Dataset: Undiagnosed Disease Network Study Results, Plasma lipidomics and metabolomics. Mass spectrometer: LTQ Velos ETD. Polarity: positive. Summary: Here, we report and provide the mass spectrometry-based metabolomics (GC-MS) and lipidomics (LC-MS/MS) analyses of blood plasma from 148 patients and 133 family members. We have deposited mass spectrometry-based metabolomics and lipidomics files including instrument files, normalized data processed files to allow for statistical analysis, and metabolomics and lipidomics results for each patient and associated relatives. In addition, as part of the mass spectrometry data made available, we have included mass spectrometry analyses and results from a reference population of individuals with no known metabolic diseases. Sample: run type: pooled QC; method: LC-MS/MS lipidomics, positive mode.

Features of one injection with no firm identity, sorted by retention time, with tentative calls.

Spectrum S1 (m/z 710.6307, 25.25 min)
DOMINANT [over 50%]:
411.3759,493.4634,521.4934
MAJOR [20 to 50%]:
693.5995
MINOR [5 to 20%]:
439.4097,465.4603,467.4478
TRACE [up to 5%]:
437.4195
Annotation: The ion is C43H84NO6+. Likely class: Glycerolipids. This scan alone may not settle the call.
Annotated peaks: 467.4478 C30H59O3+ | 493.4634 C32H61O3+ | 521.4934 C34H65O3+

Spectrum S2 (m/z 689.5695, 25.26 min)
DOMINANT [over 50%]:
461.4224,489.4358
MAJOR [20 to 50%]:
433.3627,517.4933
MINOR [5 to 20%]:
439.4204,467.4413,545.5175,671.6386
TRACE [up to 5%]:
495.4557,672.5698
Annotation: The ion is C41H78NaO6+. This scan alone may not settle the call.

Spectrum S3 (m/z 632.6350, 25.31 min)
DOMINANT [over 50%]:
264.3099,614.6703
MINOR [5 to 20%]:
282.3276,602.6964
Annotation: Likely inorganic or metal-containing ion.

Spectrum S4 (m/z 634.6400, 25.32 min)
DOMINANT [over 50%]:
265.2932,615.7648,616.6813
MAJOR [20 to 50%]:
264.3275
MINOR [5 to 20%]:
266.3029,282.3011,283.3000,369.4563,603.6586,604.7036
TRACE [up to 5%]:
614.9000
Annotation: Tentative composition C42H82NO2+. The selected precursor is its M+2 isotope peak.

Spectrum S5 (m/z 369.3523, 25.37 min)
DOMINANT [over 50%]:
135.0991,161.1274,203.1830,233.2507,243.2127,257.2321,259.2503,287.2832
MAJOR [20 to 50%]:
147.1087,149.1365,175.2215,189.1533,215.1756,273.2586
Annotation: The ion is C27H45+. This scan alone may not settle the call.

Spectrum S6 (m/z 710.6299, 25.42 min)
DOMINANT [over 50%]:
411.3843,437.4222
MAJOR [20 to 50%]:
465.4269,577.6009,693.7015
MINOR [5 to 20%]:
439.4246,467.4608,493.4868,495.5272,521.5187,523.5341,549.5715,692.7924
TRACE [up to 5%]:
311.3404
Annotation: The ion is C43H84NO6+. Likely class: Glycerolipids. This scan alone may not settle the call.
Annotated peaks: 411.3843 C26H51O3+

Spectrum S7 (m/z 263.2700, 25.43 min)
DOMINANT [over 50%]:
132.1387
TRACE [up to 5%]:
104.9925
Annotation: Tentative composition C14H35N2O2+.
Annotated peaks: 132.1387 C7H18NO+

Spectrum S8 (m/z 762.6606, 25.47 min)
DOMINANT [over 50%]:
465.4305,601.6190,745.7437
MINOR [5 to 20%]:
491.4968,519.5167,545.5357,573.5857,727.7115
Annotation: The ion is C47H88NO6+. Likely class: Glycerolipids. This scan alone may not settle the call.
Annotated peaks: 465.4305 C30H57O3+ | 519.5167 C35H67O2+

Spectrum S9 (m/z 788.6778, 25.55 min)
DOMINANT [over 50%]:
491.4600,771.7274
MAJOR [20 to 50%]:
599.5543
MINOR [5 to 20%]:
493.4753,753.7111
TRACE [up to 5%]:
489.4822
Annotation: Tentative composition C49H90NO6+. This scan alone may not settle the call. Much of the strong signal is not assigned to this ion.

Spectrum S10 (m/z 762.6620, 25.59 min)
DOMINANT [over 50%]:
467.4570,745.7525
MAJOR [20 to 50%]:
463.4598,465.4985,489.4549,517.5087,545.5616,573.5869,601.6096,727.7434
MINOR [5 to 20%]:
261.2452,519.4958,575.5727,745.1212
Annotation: Tentative composition C47H88NO6+. This scan alone may not settle the call.

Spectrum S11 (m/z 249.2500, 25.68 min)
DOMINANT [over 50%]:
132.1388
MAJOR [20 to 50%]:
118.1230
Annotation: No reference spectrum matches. No formula scored well.

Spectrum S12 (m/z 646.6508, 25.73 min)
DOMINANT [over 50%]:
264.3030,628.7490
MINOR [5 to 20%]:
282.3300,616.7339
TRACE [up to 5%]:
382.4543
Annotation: Likely inorganic or metal-containing ion. This scan alone may not settle the call.

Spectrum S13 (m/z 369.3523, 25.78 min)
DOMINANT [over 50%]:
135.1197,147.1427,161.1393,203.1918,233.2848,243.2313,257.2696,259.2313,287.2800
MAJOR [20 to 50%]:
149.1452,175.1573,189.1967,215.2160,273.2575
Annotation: Tentative composition C27H45+. This scan alone may not settle the call. Much of the strong signal is not assigned to this ion.

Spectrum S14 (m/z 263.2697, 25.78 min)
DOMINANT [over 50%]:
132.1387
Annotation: Tentative composition C14H35N2O2+.
Annotated peaks: 132.1387 C7H18NO+

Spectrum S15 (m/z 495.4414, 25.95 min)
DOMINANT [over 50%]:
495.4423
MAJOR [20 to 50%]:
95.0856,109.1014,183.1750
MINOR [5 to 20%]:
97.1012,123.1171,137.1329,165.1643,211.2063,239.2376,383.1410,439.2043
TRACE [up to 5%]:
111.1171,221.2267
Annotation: Tentative composition C31H59O4+.
Annotated peaks: 95.0856 C7H11+ | 97.1012 C7H13+ | 109.1014 C8H13+ | 111.1171 C8H15+ | 123.1171 C9H15+ | 137.1329 C10H17+ | 165.1643 C12H21+ | 183.1750 C12H23O+ | 211.2063 C14H27O+ | 221.2267 C16H29+ | 239.2376 C16H31O+ | 495.4423 precursor

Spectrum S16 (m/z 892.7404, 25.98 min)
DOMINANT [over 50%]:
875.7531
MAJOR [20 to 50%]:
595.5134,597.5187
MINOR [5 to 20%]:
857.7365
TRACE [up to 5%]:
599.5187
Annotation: Tentative composition C57H98NO6+. This scan alone may not settle the call. Much of the strong signal is not assigned to this ion.

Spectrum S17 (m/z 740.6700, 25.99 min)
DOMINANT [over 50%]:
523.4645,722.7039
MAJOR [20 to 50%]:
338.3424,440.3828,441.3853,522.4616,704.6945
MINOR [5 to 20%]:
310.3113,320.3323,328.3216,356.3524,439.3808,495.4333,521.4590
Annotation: Tentative composition C45H88NO6+. The selected precursor is its M+2 isotope peak.

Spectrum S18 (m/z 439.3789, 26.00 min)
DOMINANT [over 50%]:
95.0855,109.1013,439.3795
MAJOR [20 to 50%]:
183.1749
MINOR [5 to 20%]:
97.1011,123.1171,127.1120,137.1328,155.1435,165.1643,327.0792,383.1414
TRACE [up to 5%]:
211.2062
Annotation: Tentative composition C27H51O4+.
Annotated peaks: 95.0855 C7H11+ | 97.1011 C7H13+ | 109.1013 C8H13+ | 123.1171 C9H15+ | 127.1120 C8H15O+ | 137.1328 C10H17+ | 155.1435 C10H19O+ | 165.1643 C12H21+ | 183.1749 C12H23O+ | 211.2062 C14H27O+ | 439.3795 precursor

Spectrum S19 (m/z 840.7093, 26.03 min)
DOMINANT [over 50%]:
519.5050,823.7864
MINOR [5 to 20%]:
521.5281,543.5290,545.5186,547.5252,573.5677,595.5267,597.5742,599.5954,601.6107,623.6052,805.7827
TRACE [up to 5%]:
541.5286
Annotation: Tentative composition C53H94NO6+.

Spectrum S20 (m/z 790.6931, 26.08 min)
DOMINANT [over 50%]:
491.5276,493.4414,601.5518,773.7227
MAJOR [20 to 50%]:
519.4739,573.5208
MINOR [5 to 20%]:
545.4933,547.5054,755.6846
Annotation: The ion is C49H92NO6+. This scan alone may not settle the call.

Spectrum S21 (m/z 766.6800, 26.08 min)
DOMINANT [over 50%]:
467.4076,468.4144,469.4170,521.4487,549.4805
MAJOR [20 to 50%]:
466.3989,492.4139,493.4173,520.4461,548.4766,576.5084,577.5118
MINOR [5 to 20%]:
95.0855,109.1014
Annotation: The ion is C47H90NO6+. The selected precursor is its M+2 isotope peak.

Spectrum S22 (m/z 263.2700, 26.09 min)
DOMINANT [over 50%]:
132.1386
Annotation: Tentative composition C14H35N2O2+.
Annotated peaks: 132.1386 C7H18NO+

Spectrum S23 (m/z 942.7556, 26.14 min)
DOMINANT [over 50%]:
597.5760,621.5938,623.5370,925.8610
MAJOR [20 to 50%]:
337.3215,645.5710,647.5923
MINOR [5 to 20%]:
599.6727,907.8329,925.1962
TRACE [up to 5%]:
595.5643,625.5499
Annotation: Tentative composition C61H100NO6+.

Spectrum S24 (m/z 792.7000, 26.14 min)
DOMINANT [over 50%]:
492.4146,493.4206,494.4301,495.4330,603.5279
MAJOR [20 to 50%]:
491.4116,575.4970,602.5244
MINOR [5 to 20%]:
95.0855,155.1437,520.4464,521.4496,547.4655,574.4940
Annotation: Tentative composition C49H92NO6+. The selected precursor is its M+2 isotope peak.

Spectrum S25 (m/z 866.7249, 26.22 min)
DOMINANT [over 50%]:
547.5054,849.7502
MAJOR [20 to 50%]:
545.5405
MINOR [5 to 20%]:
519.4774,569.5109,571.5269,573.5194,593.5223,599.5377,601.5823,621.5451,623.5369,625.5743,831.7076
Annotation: Tentative composition C55H96NO6+.

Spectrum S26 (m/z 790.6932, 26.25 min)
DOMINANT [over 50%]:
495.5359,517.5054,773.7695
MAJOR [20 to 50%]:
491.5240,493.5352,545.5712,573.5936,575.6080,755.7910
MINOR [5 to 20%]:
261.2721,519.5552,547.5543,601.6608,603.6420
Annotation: Tentative composition C49H92NO6+. This scan alone may not settle the call.

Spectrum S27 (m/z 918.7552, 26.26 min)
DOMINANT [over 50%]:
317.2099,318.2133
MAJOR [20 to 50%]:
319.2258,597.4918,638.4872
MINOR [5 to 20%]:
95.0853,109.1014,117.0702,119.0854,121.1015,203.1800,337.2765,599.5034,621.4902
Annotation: The ion is C59H100NO6+.
Annotated peaks: 95.0853 C7H11+ | 109.1014 C8H13+ | 117.0702 C9H9+ | 119.0854 C9H11+ | 121.1015 C9H13+ | 203.1800 C15H23+ | 337.2765 C24H35N+• | 599.5034 C39H67O4+ | 621.4902 C41H65O4+

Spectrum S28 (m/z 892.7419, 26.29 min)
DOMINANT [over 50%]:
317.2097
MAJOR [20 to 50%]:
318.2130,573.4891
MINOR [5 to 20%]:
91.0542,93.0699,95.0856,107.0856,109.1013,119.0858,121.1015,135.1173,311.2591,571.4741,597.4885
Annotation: The ion is C57H98NO6+.
Annotated peaks: 91.0542 C7H7+ | 93.0699 C7H9+ | 95.0856 C7H11+ | 107.0856 C8H11+ | 109.1013 C8H13+ | 119.0858 C9H11+ | 121.1015 C9H13+ | 135.1173 C10H15+ | 311.2591 C19H35O3+ | 571.4741 C37H63O4+ | 573.4891 C37H65O4+ | 597.4885 C39H65O4+

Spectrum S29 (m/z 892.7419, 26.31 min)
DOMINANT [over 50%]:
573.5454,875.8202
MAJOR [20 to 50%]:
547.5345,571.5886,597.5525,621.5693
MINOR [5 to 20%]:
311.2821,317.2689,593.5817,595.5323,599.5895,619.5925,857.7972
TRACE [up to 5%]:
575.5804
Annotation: Tentative composition C57H98NO6+.
Annotated peaks: 317.2689 C18H37O4+ | 573.5454 C35H73O5+ | 595.5323 C37H71O5+
